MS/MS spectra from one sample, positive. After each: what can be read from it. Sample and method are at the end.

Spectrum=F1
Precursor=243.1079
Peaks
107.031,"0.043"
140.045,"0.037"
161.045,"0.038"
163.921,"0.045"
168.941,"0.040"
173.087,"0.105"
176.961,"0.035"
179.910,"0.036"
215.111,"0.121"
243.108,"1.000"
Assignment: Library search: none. No confident formula. Mass differences fit CO to 215.111. RT = 0.7 min

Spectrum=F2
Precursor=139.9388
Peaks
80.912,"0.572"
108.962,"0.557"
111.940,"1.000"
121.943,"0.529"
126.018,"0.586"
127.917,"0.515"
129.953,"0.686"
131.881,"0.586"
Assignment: Likely inorganic or metal-containing ion. RT = 0.7 min

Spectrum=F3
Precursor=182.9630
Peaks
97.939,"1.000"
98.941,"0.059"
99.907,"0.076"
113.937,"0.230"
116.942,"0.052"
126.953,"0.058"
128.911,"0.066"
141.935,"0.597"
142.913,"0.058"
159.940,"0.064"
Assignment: Likely inorganic or metal-containing ion. RT = 1.0 min

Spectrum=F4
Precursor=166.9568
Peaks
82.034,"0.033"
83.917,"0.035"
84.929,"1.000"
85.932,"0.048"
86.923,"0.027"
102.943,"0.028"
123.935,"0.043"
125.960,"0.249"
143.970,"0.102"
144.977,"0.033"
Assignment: Likely inorganic or metal-containing ion. RT = 1.1 min

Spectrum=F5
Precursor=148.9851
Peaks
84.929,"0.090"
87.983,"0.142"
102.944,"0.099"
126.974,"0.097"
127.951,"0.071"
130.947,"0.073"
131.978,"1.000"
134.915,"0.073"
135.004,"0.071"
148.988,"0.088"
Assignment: Likely inorganic or metal-containing ion. RT = 1.4 min

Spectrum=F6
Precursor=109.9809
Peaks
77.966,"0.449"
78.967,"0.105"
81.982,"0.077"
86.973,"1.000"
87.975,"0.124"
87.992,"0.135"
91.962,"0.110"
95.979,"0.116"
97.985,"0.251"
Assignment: Likely inorganic or metal-containing ion. RT = 1.7 min

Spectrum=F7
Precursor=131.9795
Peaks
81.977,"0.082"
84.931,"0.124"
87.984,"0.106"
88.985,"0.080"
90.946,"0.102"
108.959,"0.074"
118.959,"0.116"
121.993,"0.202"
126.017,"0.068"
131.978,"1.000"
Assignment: Likely inorganic or metal-containing ion. RT = 1.8 min

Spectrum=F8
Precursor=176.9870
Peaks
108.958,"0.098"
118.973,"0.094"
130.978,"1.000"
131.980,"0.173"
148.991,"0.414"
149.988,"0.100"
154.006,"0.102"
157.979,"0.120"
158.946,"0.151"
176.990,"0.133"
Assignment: Likely inorganic or metal-containing ion. RT = 2.4 min

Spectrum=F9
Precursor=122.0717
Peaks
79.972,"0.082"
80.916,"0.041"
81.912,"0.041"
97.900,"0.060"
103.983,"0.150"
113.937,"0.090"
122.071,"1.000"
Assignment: Tentative composition C6H8N3+. RT = 2.5 min

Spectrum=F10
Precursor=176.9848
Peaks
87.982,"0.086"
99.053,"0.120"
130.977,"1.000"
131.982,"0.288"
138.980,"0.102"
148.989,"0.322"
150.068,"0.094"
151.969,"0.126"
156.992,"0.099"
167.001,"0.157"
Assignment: Likely inorganic or metal-containing ion. RT = 2.9 min

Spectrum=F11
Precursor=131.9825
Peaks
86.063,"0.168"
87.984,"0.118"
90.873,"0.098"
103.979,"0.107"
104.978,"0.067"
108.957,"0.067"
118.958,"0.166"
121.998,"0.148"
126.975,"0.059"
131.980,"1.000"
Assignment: Likely inorganic or metal-containing ion. RT = 3.0 min

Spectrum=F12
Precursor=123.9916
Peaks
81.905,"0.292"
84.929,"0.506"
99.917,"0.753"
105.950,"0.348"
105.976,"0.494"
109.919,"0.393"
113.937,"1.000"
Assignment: Likely inorganic or metal-containing ion. RT = 3.1 min

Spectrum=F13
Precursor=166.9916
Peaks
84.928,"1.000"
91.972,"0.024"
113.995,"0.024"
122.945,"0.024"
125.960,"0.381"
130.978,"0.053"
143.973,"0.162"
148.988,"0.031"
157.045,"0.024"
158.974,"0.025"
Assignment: Likely inorganic or metal-containing ion. RT = 3.2 min

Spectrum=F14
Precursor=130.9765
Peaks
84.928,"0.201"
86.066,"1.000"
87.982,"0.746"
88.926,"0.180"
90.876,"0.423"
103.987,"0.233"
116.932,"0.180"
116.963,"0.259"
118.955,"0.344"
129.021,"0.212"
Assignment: Likely inorganic or metal-containing ion. RT = 3.7 min

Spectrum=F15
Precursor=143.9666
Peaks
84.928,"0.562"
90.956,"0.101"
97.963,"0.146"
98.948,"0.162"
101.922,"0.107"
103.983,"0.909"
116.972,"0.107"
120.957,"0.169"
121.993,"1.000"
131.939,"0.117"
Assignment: Likely inorganic or metal-containing ion. RT = 4.0 min

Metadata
MS platform: maXis
Run type: blank
Data set: 20200205 FecalKit LCMS Evaluation
Keywords: fecal, swabs
